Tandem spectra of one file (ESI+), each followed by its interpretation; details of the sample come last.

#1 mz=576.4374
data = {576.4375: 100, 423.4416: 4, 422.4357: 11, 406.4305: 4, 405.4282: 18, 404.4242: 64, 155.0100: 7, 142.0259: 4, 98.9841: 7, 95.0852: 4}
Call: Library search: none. Ranked ion formulas (unconfirmed): C31H63NO6P+ (score 0.61, explains 78%). If right, neutral C31H62NO6P, [M+H]+. Under C31H63NO6P+: assigned ions: 422.4357 C28H56NO+, 404.4242 C28H54N+, 155.0100 C3H8O5P+, 142.0259 C2H9NO4P+, 98.9841 H4O4P+, 95.0852 C7H11+. Observed at 1303 s.

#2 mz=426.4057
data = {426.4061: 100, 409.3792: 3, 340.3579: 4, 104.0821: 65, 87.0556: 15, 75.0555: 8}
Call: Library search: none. Ranked ion formulas (unconfirmed): C25H52N3O2+ (score 0.55, explains 79%). If right, neutral C25H51N3O2, [M+H]+. Under C25H52N3O2+: fragment formulas: 340.3579 C22H46NO+, 104.0821 C3H10N3O+, 87.0556 C3H7N2O+, 75.0555 C2H7N2O+. Observed at 1087 s.

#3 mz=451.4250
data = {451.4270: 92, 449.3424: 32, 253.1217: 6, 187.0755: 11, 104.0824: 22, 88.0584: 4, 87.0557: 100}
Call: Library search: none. Formula: undetermined. Fragments with one fitting formula: 104.0824 C3H10N3O+, 87.0557 C3H7N2O+. Observed at 1089 s.

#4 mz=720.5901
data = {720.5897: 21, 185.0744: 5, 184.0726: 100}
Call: Lipid PC O-32:0 (C40H82NO7P, [M+H]+); chains and positions are not fixed. Estimated probability 0.92. Observed at 1283 s.

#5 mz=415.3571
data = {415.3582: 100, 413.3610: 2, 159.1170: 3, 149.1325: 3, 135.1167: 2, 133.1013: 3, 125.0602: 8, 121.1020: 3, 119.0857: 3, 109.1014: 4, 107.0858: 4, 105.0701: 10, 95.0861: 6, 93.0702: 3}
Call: Assigned ions: 125.0602 C7H9O2+, 109.1014 C8H13+, 105.0701 C8H9+, 95.0861 C7H11+. Tentative composition C28H47O2+. Estimated probability 0.76. Observed at 1089 s.

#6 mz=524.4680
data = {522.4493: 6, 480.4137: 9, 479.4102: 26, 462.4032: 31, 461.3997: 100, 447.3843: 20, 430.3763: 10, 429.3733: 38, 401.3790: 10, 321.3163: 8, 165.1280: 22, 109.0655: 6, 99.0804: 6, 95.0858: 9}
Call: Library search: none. Ranked ion formulas (unconfirmed): C32H62NO4+ (score 0.45, explains 82%). Mass differences fit C2H7N to 479.4102. Fragments with one fitting formula: 165.1280 C11H17O+, 109.0655 C7H9O+, 95.0858 C7H11+. Observed at 1086 s.

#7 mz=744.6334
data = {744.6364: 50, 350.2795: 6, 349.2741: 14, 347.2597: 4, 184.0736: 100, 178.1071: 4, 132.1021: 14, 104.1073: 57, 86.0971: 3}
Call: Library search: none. Ranked ion formulas (unconfirmed): C43H86NO8+ (score 0.71, explains 100%). If right, neutral C43H85NO8, [M+H]+. Under C43H86NO8+: peaks explained: 349.2741 C22H37O3+, 104.1073 C5H14NO+. Observed at 1097 s.

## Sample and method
Organism: Callyspongia (sponge)
Preparation in this study: Freeze-dried sponge tissue extracted in dichloromethane-methanol 1:1, resuspended in methanol; C18 reversed-phase UPLC, Bruker ImpactII Qq-TOF, positive ESI, data-dependent MS/MS.
Setting: Solomon Islands
Material: frozen sponge tissue
Method: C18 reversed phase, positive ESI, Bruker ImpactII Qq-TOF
Extract: dichloromethane-methanol (1:1)
Title: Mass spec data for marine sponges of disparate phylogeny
Tags: Marine sponge, Natural products
